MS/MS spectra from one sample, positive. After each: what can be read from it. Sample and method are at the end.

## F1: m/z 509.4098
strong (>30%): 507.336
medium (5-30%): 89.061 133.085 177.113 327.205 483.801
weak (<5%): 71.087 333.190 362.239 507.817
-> Best ion formula, uncertain: C27H57O8+. A better scan would help confirm this. Much of the strong signal is not assigned to this ion. It comes off at 7.3 min.

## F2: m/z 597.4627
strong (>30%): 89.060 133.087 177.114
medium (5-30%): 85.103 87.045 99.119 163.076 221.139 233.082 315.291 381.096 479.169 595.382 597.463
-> Ion C31H65O10+, likely [M+H]+ of C31H64O10; structure open. Class: Organooxygen compounds. A better scan would help confirm this. Estimated probability 0.86. It comes off at 7.3 min.
Annotated peaks: 85.103 C6H13+; 87.045 C4H7O2+; 89.060 C4H9O2+; 99.119 C7H15+; 133.087 C6H13O3+; 163.076 C10H11O2+; 177.114 C8H17O4+; 221.139 C10H21O5+; 315.291 C19H39O3+; 597.463 C31H65O10+ (precursor)
Possible structures for C31H64O10 [M+H]+ (probability): CCCCCCCCCCCCCOCCOCCOCCOCCOCCOCCOCCOCCOCCO (0.21); CC(C)CCCCCCCCCCOCCOCCOCCOCCOCCOCCOCCOCCOCCO (0.03); CCCCCCCCCCC(C)COCCOCCOCCOCCOCCOCCOCCOCCOCCO (0.03); none of these (0.73)

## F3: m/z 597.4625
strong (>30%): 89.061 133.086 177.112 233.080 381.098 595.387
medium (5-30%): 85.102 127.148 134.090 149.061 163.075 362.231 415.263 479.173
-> Best ion formula, uncertain: C37H66KO3+. Much of the strong signal is not assigned to this ion. It comes off at 7.3 min.

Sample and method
Organism or sample type: Homo sapiens
MS platform: maXis
Preparation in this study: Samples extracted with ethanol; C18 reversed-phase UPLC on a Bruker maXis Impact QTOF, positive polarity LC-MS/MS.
Material: skin swab
Method: C18 RP-UPLC maXis Impact positive mode
Clinical group: healthy late preterm infant
Repository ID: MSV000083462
